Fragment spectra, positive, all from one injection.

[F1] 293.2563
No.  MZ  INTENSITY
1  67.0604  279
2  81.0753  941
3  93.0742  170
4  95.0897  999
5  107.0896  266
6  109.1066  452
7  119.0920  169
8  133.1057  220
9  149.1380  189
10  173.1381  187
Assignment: Unassigned. Eluted at 5.9 min.

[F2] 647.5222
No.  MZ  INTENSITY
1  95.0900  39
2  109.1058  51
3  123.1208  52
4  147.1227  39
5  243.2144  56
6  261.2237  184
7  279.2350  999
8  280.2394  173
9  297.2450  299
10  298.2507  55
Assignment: Formula candidates: C35H71N2O8+, score 0.14. Eluted at 6.2 min.

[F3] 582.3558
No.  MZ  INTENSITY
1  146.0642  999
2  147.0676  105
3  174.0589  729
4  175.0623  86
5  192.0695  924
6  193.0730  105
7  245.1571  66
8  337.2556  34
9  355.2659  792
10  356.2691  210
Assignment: Best ion formula, uncertain: C30H50N3O6S+. The selected precursor is its M+2 isotope peak. Confidence 0.60. Eluted at 6.3 min.

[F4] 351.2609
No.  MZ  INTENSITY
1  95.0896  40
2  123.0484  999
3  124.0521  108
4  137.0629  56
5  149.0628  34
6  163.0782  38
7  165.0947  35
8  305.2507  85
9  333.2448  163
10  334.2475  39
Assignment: Formula candidates: C18H39O4S+, score 0.17. Eluted at 6.6 min.

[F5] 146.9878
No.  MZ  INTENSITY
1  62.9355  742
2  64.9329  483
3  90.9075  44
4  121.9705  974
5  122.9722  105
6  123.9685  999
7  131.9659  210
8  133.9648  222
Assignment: Reads as inorganic or metal-containing ion. Confidence 0.80. Eluted at 7.2 min.

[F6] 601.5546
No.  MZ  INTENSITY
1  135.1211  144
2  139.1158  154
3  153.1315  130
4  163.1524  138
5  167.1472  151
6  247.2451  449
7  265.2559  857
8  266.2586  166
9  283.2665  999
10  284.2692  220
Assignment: Formula candidates: C40H73O3+, score 0.14. Eluted at 7.3 min.

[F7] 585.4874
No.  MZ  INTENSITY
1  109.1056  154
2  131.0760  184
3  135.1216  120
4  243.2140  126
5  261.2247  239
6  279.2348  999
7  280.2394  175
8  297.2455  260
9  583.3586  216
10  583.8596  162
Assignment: Formula candidates: C38H65O4+, score 0.11. Eluted at 7.5 min.

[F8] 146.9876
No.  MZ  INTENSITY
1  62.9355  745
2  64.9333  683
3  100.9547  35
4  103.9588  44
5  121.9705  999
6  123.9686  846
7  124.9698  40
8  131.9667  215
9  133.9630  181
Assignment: Reads as inorganic or metal-containing ion. Confidence 0.80. Eluted at 7.7 min.

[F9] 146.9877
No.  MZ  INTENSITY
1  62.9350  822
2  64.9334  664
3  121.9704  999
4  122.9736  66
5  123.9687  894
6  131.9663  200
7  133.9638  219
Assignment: Reads as inorganic or metal-containing ion. Confidence 0.80. Eluted at 8.2 min.

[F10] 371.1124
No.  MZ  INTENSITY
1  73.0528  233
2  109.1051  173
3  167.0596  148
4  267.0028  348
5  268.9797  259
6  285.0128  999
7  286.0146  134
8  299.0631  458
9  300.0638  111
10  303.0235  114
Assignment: Reads as siloxane background ion. Confidence 0.95. Eluted at 8.5 min.

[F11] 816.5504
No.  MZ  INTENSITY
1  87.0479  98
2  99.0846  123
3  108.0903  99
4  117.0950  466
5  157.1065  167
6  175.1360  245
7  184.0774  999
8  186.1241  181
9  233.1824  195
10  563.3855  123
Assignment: Best ion formula, uncertain: C47H79NO8P+. A better scan would help confirm this. Eluted at 8.7 min.

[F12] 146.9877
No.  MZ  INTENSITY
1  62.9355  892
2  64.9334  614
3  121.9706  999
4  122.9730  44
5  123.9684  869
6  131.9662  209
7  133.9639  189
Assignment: Reads as inorganic or metal-containing ion. Confidence 0.80. Eluted at 8.7 min.

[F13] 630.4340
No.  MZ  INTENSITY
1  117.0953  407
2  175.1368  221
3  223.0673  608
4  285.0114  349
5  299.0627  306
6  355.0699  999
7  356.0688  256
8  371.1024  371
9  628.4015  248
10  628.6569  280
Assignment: Reads as siloxane background ion. A better scan would help confirm this. Confidence 0.93. Eluted at 9.0 min.

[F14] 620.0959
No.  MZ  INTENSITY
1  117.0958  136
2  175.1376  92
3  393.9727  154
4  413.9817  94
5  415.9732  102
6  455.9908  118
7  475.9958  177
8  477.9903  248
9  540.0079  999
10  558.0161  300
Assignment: Formula candidates: C34H17F3N3O4S+, score 0.13. Eluted at 9.3 min.

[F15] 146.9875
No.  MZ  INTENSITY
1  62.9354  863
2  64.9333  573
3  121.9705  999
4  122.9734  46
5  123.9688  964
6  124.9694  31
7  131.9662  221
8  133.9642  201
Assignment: Reads as inorganic or metal-containing ion. Confidence 0.80. Eluted at 9.3 min.

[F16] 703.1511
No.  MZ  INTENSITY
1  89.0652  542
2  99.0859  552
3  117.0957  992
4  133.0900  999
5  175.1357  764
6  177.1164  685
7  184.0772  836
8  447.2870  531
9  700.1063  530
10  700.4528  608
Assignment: Reads as siloxane background ion. A better scan would help confirm this. Confidence 0.92. Eluted at 9.5 min.

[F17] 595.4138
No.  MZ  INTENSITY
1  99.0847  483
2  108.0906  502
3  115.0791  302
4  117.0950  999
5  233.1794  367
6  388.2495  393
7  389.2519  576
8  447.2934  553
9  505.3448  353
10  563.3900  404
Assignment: Precursor loses CH4O to 563.3900. Eluted at 9.6 min.

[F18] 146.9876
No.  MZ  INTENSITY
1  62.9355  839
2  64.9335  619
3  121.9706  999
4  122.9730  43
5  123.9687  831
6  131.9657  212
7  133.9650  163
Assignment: Reads as inorganic or metal-containing ion. Confidence 0.80. Eluted at 9.8 min.

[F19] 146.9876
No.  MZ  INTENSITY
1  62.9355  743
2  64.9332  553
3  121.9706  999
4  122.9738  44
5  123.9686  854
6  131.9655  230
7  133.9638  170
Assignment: Reads as inorganic or metal-containing ion. Confidence 0.80. Eluted at 10.3 min.

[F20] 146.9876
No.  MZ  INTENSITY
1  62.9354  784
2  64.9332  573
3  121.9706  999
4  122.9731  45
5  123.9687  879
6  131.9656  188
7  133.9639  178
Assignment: Reads as inorganic or metal-containing ion. Confidence 0.80. Eluted at 10.9 min.

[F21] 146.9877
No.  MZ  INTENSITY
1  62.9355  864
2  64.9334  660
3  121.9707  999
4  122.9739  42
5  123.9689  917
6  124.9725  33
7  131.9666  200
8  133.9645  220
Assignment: Reads as inorganic or metal-containing ion. Confidence 0.80. Eluted at 11.4 min.

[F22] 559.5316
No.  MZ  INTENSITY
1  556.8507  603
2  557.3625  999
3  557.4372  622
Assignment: Reads as inorganic or metal-containing ion. A better scan would help confirm this. Confidence 0.62. Eluted at 11.6 min.

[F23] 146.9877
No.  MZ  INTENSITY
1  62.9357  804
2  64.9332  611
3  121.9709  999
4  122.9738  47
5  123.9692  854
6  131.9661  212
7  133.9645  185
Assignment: Reads as inorganic or metal-containing ion. Confidence 0.80. Eluted at 11.9 min.

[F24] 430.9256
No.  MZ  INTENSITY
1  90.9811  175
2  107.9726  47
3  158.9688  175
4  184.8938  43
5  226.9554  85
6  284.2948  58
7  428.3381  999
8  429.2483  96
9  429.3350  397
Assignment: Reads as inorganic or metal-containing ion. A better scan would help confirm this. Confidence 0.76. Eluted at 12.1 min.

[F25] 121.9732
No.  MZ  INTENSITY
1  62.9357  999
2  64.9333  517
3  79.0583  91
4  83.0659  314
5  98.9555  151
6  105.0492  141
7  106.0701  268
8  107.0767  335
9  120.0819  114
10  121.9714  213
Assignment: Reads as inorganic or metal-containing ion. Confidence 0.80. Eluted at 12.2 min.

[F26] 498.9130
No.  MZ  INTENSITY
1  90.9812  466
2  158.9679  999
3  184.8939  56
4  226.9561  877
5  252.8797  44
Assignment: Reads as inorganic or metal-containing ion. Confidence 0.80. Eluted at 12.2 min.

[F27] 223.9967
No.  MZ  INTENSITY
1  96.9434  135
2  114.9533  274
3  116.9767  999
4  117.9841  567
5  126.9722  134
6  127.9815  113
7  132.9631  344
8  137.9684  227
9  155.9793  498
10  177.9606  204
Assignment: Reads as inorganic or metal-containing ion. Confidence 0.80. Eluted at 12.2 min.

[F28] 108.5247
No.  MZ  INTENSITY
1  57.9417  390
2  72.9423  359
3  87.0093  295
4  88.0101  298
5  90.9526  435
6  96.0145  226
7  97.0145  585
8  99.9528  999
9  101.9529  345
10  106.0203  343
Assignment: Reads as inorganic or metal-containing ion. Confidence 0.80. Eluted at 12.3 min.

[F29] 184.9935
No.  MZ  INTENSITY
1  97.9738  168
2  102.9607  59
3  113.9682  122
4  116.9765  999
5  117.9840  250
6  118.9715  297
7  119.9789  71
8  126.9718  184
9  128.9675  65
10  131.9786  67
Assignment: Reads as inorganic or metal-containing ion. Confidence 0.80. Eluted at 12.3 min.

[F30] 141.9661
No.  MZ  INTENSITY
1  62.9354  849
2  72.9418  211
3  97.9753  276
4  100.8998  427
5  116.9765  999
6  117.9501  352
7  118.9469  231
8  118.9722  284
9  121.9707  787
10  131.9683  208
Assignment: Reads as inorganic or metal-containing ion. Confidence 0.80. Eluted at 12.3 min.

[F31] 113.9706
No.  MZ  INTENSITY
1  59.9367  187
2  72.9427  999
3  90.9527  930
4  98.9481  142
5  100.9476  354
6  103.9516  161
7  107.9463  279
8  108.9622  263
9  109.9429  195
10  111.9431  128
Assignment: Reads as inorganic or metal-containing ion. Confidence 0.80. Eluted at 12.3 min.

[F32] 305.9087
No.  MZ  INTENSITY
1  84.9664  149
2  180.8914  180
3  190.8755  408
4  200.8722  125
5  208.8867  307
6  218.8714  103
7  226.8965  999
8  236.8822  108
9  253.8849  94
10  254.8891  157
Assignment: Likely iron adduct ion: Fe2C8H8N3OS+. Confidence 0.51. Eluted at 12.3 min.

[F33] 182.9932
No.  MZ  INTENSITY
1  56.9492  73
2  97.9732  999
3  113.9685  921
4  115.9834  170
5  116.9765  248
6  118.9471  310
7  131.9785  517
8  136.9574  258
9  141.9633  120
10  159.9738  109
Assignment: Reads as inorganic or metal-containing ion. Confidence 0.80. Eluted at 12.4 min.

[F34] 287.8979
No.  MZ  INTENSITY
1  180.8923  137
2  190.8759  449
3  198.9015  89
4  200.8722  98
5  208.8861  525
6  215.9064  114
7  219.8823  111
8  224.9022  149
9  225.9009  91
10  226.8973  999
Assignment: Reads as inorganic or metal-containing ion. Confidence 0.80. Eluted at 12.4 min.

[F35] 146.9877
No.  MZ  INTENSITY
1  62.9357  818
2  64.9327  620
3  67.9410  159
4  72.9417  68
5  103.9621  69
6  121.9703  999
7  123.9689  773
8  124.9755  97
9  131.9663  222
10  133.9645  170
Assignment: Reads as inorganic or metal-containing ion. Confidence 0.80. Eluted at 12.4 min.

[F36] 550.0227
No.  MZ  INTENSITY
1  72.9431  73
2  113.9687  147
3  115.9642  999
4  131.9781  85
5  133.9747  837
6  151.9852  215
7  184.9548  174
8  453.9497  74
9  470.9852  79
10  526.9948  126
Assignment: Reads as inorganic or metal-containing ion. Confidence 0.80. Eluted at 12.5 min.

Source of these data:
Instrument: impact
Preparation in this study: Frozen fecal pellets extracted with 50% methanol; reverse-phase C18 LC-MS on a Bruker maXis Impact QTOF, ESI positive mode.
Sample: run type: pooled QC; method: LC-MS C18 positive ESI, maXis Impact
